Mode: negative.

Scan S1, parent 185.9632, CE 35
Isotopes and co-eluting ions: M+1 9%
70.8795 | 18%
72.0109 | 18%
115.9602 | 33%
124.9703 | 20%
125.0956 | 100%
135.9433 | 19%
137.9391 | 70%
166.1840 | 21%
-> Reads as inorganic or metal-containing ion. A better scan would help confirm this. Confidence 0.78. Retention time: 26.2 min.

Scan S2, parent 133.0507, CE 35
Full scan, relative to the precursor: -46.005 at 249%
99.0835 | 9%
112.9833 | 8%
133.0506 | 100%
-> Composition C5H9O4-; not identified further. A better scan would help confirm this. Retention time: 26.3 min.

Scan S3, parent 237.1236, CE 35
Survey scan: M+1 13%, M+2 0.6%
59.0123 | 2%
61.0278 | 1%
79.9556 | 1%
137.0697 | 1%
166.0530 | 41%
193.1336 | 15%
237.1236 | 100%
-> Best ion formula, uncertain: C12H17N2O3-. A better scan would help confirm this. Retention time: 26.4 min.

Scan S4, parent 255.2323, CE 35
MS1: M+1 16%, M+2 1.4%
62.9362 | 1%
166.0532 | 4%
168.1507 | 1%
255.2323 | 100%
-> Best ion formula, uncertain: C16H31O2-. Retention time: 26.5 min.

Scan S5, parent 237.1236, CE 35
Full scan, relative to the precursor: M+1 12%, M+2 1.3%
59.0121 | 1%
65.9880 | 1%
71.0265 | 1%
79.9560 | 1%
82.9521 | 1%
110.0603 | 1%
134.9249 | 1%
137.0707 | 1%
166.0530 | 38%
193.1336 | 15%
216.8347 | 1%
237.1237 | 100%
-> Best ion formula, uncertain: C12H17N2O3-. A better scan would help confirm this. Retention time: 26.8 min.

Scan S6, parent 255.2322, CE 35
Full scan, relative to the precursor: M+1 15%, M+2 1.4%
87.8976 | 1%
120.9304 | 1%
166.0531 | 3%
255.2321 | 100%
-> Best ion formula, uncertain: C16H31O2-. Retention time: 26.9 min.

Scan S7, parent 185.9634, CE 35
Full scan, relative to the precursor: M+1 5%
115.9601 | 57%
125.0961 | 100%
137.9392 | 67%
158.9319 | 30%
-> Reads as inorganic or metal-containing ion. Confidence 0.80. Retention time: 27.0 min.

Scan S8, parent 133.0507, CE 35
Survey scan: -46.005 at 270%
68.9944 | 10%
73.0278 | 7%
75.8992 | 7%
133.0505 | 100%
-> Best ion formula, uncertain: C5H9O4-. Retention time: 27.1 min.

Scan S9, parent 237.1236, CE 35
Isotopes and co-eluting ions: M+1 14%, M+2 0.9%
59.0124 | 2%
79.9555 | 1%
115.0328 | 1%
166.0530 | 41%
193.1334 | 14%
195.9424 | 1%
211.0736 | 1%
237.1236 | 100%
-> Best ion formula, uncertain: C12H17N2O3-. A better scan would help confirm this. Retention time: 27.2 min.

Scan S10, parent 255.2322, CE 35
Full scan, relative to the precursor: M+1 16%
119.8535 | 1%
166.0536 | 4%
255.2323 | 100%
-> Composition C16H31O2-; not identified further. A better scan would help confirm this. Retention time: 27.3 min.

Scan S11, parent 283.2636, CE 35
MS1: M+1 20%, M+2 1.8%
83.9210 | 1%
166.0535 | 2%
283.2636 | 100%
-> Composition C18H35O2-; not identified further. A better scan would help confirm this. Retention time: 27.5 min.

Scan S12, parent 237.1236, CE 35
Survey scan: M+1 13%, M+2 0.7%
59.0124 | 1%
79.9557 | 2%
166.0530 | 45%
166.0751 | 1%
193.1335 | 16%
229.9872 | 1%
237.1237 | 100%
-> Best ion formula, uncertain: C12H17N2O3-. A better scan would help confirm this. Retention time: 27.6 min.

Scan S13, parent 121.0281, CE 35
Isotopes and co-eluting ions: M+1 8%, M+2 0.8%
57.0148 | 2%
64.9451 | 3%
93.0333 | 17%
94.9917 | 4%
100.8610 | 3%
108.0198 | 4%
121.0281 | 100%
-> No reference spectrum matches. No formula scored well. Losses from the precursor: CO to 93.0333. Fragments with one fitting formula: 108.0198 C4H2N3O-. Retention time: 27.6 min.

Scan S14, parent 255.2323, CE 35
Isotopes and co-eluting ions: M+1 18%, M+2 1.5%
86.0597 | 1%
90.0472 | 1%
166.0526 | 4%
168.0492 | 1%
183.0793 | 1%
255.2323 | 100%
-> Best ion formula, uncertain: C16H31O2-. Retention time: 27.7 min.

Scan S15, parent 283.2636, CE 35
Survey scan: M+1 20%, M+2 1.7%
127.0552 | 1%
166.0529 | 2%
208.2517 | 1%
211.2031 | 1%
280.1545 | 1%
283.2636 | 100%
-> Best ion formula, uncertain: C18H35O2-. Retention time: 27.9 min.

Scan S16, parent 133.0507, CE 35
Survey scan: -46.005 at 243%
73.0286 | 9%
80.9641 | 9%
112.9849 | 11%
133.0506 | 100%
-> Best ion formula, uncertain: C5H9O4-. Retention time: 27.9 min.

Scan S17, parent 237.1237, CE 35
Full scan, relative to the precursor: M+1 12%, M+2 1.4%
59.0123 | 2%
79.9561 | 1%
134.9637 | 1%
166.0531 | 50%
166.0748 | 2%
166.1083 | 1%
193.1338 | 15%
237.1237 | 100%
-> Best ion formula, uncertain: C12H17N2O3-. A better scan would help confirm this. Retention time: 28.0 min.

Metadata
Source: Mus musculus
MS platform: Thermo Q Exactive Orbitrap
Sample metadata: genotype: Akita diabetic dam; treatment: 13C-glucose infusion of dam for 3 hours; health: diabetic pregnancy (hyperglycemic); time: embryonic day 10; material: fetal heart; chromatography: HILIC; SeQuant ZIC-HILIC (150 x 2.1mm,5um)
Study: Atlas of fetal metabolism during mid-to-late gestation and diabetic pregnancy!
